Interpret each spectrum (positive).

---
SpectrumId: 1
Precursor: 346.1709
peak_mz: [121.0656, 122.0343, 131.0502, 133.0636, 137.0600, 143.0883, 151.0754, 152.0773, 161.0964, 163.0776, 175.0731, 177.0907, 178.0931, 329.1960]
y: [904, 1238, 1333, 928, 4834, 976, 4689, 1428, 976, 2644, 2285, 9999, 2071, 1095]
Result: Small ions: 122.0343 C5H4N3O+, 121.0656 C8H9O+. Eluted at 3.1 min.

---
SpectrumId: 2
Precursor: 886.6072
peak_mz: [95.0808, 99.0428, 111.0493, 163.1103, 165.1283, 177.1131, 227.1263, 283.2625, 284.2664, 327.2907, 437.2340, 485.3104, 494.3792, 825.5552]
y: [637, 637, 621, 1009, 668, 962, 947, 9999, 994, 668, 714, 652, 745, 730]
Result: Small ions: 165.1283 C11H17O+. Eluted at 7.3 min.

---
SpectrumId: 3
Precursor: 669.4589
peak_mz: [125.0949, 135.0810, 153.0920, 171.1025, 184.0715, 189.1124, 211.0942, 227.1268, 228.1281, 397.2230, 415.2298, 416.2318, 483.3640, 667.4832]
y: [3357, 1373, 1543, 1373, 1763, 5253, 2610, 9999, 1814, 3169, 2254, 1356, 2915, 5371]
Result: Ion C37H65O10+, likely [M+H]+ of C37H64O10; structure open. This ion alone may not settle the call. (p = 0.78). Eluted at 8.1 min.
Fragment ions: 135.0810: C9H11O+ | 153.0920: C9H13O2+ | 171.1025: C9H15O3+ | 189.1124: C9H17O4+ | 227.1268: C12H19O4+ | 397.2230: C21H33O7+

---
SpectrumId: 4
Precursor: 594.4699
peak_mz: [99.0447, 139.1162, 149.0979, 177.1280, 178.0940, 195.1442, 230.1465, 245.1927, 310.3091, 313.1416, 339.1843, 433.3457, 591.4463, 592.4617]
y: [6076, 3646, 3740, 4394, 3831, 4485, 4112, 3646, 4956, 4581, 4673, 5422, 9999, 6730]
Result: Small ions: 99.0447 C5H7O2+. Eluted at 9.2 min.

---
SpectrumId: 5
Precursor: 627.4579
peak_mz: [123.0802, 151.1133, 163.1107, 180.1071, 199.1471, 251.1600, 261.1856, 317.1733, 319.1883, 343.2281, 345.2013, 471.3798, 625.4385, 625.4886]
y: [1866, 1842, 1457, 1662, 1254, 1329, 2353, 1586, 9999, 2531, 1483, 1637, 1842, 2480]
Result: Formula candidates: C34H63N2O8+, score 0.18. Eluted at 9.6 min.

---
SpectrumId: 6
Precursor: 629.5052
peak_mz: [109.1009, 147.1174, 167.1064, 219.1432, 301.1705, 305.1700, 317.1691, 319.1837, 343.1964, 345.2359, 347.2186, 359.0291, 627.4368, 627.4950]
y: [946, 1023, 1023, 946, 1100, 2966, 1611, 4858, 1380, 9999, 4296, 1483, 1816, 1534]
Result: Small ions: 147.1174 C11H15+, 109.1009 C8H13+. Eluted at 9.8 min.

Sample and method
Source: Homo sapiens
Instrument: maXis
Preparation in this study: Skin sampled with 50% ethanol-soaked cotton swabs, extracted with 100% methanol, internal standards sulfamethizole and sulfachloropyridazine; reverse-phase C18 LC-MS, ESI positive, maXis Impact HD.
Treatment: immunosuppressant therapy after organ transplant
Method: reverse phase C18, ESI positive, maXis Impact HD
Time: lab visit
Side: Right
Material: hand skin swab
Extract: methanol 100%
Clinical group: transplant recipients, chronic illness
Project: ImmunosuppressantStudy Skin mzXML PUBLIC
